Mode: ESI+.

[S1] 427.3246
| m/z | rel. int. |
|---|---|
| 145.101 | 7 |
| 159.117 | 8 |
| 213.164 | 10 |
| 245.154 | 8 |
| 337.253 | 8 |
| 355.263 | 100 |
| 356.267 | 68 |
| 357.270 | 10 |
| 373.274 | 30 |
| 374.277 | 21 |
[M+NH4]+ of C24H40O5; probably cholic acid, CC(CCC(=O)O)C1CCC2C3C(O)CC4CC(O)CCC4(C)C3CC(O)C12C or a near isomer. Class: Steroids and steroid derivatives. The selected precursor is its M+1 isotope peak. RT = 257 s

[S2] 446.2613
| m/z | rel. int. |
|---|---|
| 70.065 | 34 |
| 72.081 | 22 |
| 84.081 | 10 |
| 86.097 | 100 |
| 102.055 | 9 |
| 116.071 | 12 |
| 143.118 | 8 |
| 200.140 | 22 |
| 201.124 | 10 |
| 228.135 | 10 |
Likely formula C19H35N5O7 ([M+H]+, ion C19H36N5O7+). Class: Polypeptides. A better scan would help confirm this. RT = 136 s.
Candidates for C19H35N5O7 [M+H]+, with the chance of each: Asn-Leu-Leu-Ser, CC(C)CC(NC(=O)C(N)CC(N)=O)C(=O)NC(CC(C)C)C(=O)NC(CO)C(=O)O: 0.12; something else: 0.88
Fragment ions: 228.135 C10H18N3O3+; 201.124 C9H17N2O3+; 200.140 C9H18N3O2+; 143.118 C7H15N2O+; 116.071 C5H10NO2+; 102.055 C4H8NO2+; 86.097 C5H12N+; 84.081 C5H10N+; 72.081 C4H10N+; 70.065 C4H8N+

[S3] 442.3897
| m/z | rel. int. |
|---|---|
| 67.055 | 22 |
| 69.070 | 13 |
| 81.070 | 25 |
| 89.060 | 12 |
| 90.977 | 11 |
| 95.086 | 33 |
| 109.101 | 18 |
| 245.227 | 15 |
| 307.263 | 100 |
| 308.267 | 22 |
Ion formula probably C26H52NO4+. Much of the strong signal is not assigned to this ion. RT = 460 s

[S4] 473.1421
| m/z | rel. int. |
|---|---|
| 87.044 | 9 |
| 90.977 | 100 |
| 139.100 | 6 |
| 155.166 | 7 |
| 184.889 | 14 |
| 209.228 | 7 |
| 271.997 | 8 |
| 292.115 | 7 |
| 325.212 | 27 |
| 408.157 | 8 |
Small ions: 87.044 C4H7O2+. RT = 401 s

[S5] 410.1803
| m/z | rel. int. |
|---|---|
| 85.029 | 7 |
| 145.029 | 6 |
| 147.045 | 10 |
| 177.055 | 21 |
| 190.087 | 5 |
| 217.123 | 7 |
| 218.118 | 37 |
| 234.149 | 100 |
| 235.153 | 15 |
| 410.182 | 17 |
Neutral losses: C6H8O6 to 234.149. Small ions: 85.029 C4H5O2+. RT = 199 s

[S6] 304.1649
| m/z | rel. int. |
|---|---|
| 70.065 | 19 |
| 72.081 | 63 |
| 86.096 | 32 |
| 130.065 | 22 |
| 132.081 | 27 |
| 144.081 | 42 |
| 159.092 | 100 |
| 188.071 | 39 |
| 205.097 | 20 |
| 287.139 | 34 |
[M+H]+ of C16H21N3O3; probably Val-trp, CC(C)C(N)C(=O)NC(Cc1c[nH]c2ccccc12)C(=O)O or a near isomer. Class: Carboxylic acids and derivatives. RT = 139 s.
Candidates for C16H21N3O3 [M+H]+, with the chance of each: Val-trp, CC(C)C(N)C(=O)NC(Cc1c[nH]c2ccccc12)C(=O)O: 0.72; tryptophylvaline, CC(C)C(NC(=O)C(N)Cc1c[nH]c2ccccc12)C(=O)O: 0.04; 2-(2-aminopentanoylamino)-3-(1H-indol-3-yl)propanoic acid, CCCC(N)C(=O)NC(Cc1c[nH]c2ccccc12)C(=O)O: 0.03; something else: 0.21
Fragment ions: 287.139 C16H19N2O3+ (loss of NH3); 205.097 C11H13N2O2+ (loss of C5H9NO); 188.071 C11H10NO2+; 159.092 C10H11N2+; 144.081 C10H10N+; 132.081 C9H10N+; 130.065 C9H8N+; 86.096 C5H12N+; 72.081 C4H10N+; 70.065 C4H8N+

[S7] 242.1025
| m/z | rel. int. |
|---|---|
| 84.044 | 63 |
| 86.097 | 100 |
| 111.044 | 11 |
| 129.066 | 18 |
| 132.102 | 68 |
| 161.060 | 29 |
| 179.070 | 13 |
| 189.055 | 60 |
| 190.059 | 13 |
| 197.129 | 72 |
Ion formula probably C11H16NO5+. RT = 145 s.
Fragment ions: 189.055 C11H9O3+ (loss of 2 H2O + NH3); 179.070 C10H11O3+ (loss of CH5NO2); 161.060 C10H9O2+ (loss of CH7NO3); 111.044 C6H7O2+; 86.097 C5H12N+; 84.044 C4H6NO+

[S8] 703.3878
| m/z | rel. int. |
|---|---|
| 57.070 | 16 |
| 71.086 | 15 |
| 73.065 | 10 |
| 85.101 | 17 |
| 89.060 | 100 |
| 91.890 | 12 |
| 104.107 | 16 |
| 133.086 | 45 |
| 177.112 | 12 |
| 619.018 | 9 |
Small ions: 133.086 C6H13O3+, 104.107 C5H14NO+, 89.060 C4H9O2+, 85.101 C6H13+, 73.065 C4H9O+, 71.086 C5H11+, 57.070 C4H9+. Commonly read as 133.086 (polyethylene glycol unit), 104.107 (choline), 89.060 (polyethylene glycol unit), though other structures fit. RT = 318 s

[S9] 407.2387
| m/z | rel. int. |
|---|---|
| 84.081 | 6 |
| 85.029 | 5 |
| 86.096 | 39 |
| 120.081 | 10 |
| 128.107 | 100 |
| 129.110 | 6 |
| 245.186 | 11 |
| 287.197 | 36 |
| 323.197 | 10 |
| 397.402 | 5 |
Neutral losses: C6H10O5 to 245.186. Small ions: 128.107 C7H14NO+, 120.081 C8H10N+, 86.096 C5H12N+, 84.081 C5H10N+. Commonly read as 86.096 (leucine or isoleucine immonium), though other structures fit. Formula candidates: C18H35N2O8+ (score 0.44, explains 67%). RT = 172 s

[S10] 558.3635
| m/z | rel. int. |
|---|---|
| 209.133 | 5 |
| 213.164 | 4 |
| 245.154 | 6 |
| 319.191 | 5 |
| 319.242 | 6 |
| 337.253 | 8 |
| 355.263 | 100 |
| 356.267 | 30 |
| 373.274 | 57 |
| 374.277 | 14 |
Ion formula probably C29H52NO9+. Much of the strong signal is not assigned to this ion. RT = 240 s

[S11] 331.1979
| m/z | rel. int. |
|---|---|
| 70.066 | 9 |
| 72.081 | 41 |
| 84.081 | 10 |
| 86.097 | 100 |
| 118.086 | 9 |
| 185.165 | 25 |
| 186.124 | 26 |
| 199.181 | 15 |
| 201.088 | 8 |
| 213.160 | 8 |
Tentatively Asn-Val-Val, CC(C)C(NC(=O)C(NC(=O)C(N)CC(N)=O)C(C)C)C(=O)O or a related isomer (C14H26N4O5, [M+H]+). Class: Polypeptides. RT = 46 s.
Candidates for C14H26N4O5 [M+H]+, with the chance of each: Asn-Val-Val, CC(C)C(NC(=O)C(NC(=O)C(N)CC(N)=O)C(C)C)C(=O)O: 0.37; something else: 0.63
Fragment ions: 213.160 C11H21N2O2+; 201.088 C8H13N2O4+; 199.181 C11H23N2O+; 186.124 C8H16N3O2+; 185.165 C10H21N2O+; 118.086 C5H12NO2+; 86.097 C5H12N+; 84.081 C5H10N+; 72.081 C4H10N+; 70.066 C4H8N+

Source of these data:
Species: Mus musculus
Mass spectrometer: Q Exactive
Preparation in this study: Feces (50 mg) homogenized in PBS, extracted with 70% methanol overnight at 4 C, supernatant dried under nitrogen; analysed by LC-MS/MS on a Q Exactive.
Material: feces
Dataset: Mono-Colonized GF Reporter Mice
